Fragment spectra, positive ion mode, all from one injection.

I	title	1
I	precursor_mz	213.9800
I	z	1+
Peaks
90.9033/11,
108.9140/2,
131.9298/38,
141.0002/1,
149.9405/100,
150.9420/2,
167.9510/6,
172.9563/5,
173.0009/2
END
Reads as inorganic or metal-containing ion. Confidence 0.80. Elutes at 6.2 min.

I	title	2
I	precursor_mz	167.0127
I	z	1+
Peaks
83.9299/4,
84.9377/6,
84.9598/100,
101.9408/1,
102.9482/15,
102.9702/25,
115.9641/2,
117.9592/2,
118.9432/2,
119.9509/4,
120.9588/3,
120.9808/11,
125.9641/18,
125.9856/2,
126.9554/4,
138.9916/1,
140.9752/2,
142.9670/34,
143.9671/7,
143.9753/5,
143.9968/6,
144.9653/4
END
Reads as inorganic or metal-containing ion. Confidence 0.80. Elutes at 6.2 min.

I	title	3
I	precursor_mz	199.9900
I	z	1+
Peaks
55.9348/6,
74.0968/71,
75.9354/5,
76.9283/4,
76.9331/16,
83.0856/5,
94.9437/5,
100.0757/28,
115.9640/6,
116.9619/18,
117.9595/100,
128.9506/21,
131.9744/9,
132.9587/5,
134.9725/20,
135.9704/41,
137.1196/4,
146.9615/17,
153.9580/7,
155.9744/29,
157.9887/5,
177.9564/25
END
Reads as inorganic or metal-containing ion. Confidence 0.80. Elutes at 6.3 min.

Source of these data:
Mass spectrometer: Q Exactive
Run type: blank
Method: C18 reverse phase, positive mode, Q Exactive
Title: ONR Primary - Rat - plasma
